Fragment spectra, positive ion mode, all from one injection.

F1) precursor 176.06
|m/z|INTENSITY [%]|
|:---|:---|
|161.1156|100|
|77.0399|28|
Reads as inorganic or metal-containing ion. A better scan would help confirm this. RT 1119 s.

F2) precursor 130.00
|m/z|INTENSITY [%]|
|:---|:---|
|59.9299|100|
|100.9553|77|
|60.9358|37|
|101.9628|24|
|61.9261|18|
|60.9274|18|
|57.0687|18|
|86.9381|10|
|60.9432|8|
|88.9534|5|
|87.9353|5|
Reads as inorganic or metal-containing ion. RT 1130 s.

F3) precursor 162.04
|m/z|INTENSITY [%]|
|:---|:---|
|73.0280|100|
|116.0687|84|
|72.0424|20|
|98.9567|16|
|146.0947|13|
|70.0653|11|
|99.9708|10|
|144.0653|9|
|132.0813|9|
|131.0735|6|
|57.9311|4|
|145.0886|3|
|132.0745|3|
No formula scored well. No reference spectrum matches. RT 1114 s.

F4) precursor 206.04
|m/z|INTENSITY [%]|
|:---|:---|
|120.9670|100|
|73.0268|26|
Reads as inorganic or metal-containing ion. A better scan would help confirm this. RT 1117 s.

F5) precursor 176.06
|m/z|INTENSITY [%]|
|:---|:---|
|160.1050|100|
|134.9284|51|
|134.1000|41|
Reads as inorganic or metal-containing ion. A better scan would help confirm this. RT 1143 s.

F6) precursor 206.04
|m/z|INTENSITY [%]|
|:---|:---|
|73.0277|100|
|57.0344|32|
Reads as inorganic or metal-containing ion. A better scan would help confirm this. RT 1136 s.

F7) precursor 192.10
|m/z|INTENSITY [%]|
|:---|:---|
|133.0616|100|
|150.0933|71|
Reads as inorganic or metal-containing ion. A better scan would help confirm this. RT 1120 s.

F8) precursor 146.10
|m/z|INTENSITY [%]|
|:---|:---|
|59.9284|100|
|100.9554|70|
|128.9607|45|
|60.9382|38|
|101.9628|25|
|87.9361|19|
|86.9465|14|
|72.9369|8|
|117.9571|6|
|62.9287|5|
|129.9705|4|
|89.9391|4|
Reads as inorganic or metal-containing ion. RT 1113 s.

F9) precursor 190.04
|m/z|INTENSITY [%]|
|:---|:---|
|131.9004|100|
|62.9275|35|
Reads as inorganic or metal-containing ion. A better scan would help confirm this. RT 1124 s.

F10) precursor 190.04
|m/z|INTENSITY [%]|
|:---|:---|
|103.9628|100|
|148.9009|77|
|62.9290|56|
Reads as inorganic or metal-containing ion. A better scan would help confirm this. RT 1122 s.

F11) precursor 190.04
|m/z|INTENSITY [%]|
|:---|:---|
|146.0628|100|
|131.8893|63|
Reads as inorganic or metal-containing ion. A better scan would help confirm this. RT 1127 s.

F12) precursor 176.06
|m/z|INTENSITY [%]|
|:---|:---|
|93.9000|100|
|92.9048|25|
Reads as inorganic or metal-containing ion. A better scan would help confirm this. RT 1112 s.

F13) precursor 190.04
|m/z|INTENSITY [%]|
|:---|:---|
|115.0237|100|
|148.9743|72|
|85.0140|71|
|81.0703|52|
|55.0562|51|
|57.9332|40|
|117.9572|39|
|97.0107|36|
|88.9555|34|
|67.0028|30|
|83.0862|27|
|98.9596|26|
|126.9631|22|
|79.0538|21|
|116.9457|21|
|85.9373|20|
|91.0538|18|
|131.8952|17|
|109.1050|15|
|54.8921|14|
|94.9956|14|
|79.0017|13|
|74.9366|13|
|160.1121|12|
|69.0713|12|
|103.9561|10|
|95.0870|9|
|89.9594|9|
Reads as inorganic or metal-containing ion. A better scan would help confirm this. RT 1143 s.

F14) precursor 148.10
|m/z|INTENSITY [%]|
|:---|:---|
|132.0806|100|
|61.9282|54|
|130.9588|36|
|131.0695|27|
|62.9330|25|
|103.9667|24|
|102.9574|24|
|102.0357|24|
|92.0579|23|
Reads as inorganic or metal-containing ion. RT 1127 s.

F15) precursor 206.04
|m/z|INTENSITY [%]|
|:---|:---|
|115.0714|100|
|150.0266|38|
Reads as inorganic or metal-containing ion. A better scan would help confirm this. RT 1134 s.

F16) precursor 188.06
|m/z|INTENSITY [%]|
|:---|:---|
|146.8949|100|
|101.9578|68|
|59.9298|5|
Reads as inorganic or metal-containing ion. A better scan would help confirm this. RT 1138 s.

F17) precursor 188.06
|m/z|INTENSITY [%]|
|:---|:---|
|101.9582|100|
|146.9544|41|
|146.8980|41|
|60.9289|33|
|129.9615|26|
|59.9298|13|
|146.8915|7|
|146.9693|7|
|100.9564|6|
Reads as inorganic or metal-containing ion. A better scan would help confirm this. RT 1119 s.

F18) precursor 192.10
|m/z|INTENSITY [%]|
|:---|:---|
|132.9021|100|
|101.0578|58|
Reads as inorganic or metal-containing ion. A better scan would help confirm this. RT 1127 s.

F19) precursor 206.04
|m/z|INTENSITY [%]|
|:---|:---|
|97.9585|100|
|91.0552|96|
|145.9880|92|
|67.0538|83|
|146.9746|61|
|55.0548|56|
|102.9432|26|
Reads as inorganic or metal-containing ion. A better scan would help confirm this. RT 1143 s.

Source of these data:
Organism or sample type: Mus musculus
Instrument: ABI Sciex 5600 TripleTOF
Genotype: wild type
Material: serum
Treatment: PCB126
This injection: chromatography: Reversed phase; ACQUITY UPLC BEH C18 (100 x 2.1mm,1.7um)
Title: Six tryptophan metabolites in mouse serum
